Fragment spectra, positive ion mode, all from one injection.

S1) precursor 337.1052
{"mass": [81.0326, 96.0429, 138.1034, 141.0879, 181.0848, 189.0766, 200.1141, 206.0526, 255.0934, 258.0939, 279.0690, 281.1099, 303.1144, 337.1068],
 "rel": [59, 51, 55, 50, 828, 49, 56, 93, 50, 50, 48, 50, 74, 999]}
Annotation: Composition C18H18NaO5+; not identified further. This ion alone may not settle the call. RT 158 s.

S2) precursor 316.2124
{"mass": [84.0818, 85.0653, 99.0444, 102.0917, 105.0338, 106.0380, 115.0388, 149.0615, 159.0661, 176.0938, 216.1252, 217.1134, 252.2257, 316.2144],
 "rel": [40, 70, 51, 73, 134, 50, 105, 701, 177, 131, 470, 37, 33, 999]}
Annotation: [M+H]+ of C16H29NO5; a weak lead is COC(=O)CCC(=O)OCCN1C(C)(C)CC(O)CC1(C)C or something close to it. RT 159 s.
Assigned peaks: 84.0818 C5H10N+ | 85.0653 C5H9O+ | 99.0444 C5H7O2+ | 102.0917 C5H12NO+ | 105.0338 C7H5O+ | 115.0388 C5H7O3+ | 149.0615 C9H9O2+ (loss of C7H21NO3) | 159.0661 C7H11O4+ (loss of C9H19NO) | 176.0938 C7H14NO4+ (loss of C9H16O) | 216.1252 C10H18NO4+ (loss of C6H12O) | 316.2144 C16H30NO5+ (precursor)
Ranked candidates for C16H29NO5 [M+H]+: COC(=O)CCC(=O)OCCN1C(C)(C)CC(O)CC1(C)C: 0.41 | C=C(CC(=O)OC)OOCCN1C(C)(C)CC(O)CC1(C)C: 0.07 | COC(=O)CCC(=O)OCCN1C(C)(C)CCC(O)C1(C)C: 0.05 | other: 0.47

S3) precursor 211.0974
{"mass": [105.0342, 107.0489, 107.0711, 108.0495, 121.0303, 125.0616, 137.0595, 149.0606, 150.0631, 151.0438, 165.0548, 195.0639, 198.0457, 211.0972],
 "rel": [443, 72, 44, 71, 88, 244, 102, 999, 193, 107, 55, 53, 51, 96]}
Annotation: Likely formula C11H14O4 ([M+H]+, ion C11H15O4+). RT 152 s.
Assigned peaks: 105.0342 C7H5O+ (loss of C4H10O3) | 107.0489 C7H7O+ (loss of C4H8O3) | 107.0711 C4H11O3+ (loss of C7H4O) | 137.0595 C8H9O2+ (loss of C3H6O2) | 149.0606 C9H9O2+ (loss of C2H6O2) | 165.0548 C9H9O3+ (loss of C2H6O) | 211.0972 C11H15O4+ (precursor)
Ranked candidates for C11H14O4 [M+H]+: 2-(2-Hydroxyethoxy)ethyl benzoate, O=C(OCCOCCO)c1ccccc1: 0.21 | other: 0.79

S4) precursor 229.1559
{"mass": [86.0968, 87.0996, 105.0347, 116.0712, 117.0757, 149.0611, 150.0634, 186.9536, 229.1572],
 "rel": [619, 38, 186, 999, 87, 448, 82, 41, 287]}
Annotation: Likely formula C11H20N2O3 ([M+H]+, ion C11H21N2O3+). Class: Carboxylic acids and derivatives. RT 152 s.
Assigned peaks: 86.0968 C5H12N+ (loss of C6H9NO3) | 105.0347 C7H5O+ (loss of C4H16N2O2) | 116.0712 C5H10NO2+ (loss of C6H11NO) | 229.1572 C11H21N2O3+ (precursor)
Ranked candidates for C11H20N2O3 [M+H]+: H-Ile-Pro-OH, CCC(C)C(N)C(=O)N1CCCC1C(=O)O: 0.10 | Leucylproline, CC(C)CC(N)C(=O)N1CCCC1C(=O)O: 0.06 | other: 0.84

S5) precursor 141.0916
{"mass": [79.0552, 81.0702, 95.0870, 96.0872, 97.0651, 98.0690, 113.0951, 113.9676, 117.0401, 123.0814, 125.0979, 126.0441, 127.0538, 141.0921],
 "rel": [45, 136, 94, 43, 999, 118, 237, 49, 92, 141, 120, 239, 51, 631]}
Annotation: Composition C8H13O2+; not identified further. A better scan would help confirm this. RT 158 s.
Assigned peaks: 79.0552 C6H7+ (loss of C2H6O2) | 81.0702 C6H9+ (loss of C2H4O2) | 95.0870 C7H11+ (loss of CH2O2) | 97.0651 C6H9O+ (loss of C2H4O) | 123.0814 C8H11O+ (loss of H2O) | 141.0921 C8H13O2+ (precursor)

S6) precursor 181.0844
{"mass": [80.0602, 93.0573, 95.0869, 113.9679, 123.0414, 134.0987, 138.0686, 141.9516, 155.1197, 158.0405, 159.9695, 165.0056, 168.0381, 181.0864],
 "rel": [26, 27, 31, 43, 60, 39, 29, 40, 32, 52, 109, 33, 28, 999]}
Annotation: Small ions: 95.0869 C7H11+. No confident formula. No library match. RT 158 s.

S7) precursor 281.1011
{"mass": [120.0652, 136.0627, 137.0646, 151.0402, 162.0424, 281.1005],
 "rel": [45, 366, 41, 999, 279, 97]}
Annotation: Likely formula C10H12N6O4 ([M+H]+, ion C10H13N6O4+). A better scan would help confirm this. RT 155 s.
Assigned peaks: 120.0652 C4H10NO3+ (loss of C6H3N5O) | 136.0627 C5H6N5+ (loss of C5H7NO4) | 162.0424 C6H4N5O+ (loss of C4H9NO3) | 281.1005 C10H13N6O4+ (precursor)
Ranked candidates for C10H12N6O4 [M+H]+: 3-hydroxy-2-(7H-purin-6-ylcarbamoylamino)butanoic acid, CC(O)C(NC(=O)Nc1ncnc2nc[nH]c12)C(=O)O: 0.26 | CC(O)C(NC(=O)Nc1ncnc2[nH]ncc12)C(=O)O: 0.03 | 5-(6-aminopurin-9-yl)-3,4-dihydroxyoxolane-2-carboxamide, NC(=O)C1OC(n2cnc3c(N)ncnc32)C(O)C1O: 0.03 | other: 0.68

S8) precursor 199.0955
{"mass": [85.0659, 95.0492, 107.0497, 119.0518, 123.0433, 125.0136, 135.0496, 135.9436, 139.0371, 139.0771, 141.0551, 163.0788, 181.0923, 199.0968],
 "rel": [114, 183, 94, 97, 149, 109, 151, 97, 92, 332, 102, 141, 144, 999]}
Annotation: Small ions: 85.0659 C5H9O+. No confident formula. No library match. RT 152 s.

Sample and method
Organism or sample type: Homo sapiens
Acquired on: maXis
Study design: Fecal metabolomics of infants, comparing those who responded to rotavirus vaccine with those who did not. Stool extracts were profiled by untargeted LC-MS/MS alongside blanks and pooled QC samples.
Sample: material: stool; extract: 90% ethanol; cesarean delivery: No; treatment: antibiotic use: Never; clinical group: rotavirus vaccine responder
Dataset: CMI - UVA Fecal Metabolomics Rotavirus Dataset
Keywords: CMI, GNPS, Fecal, Metabolomics
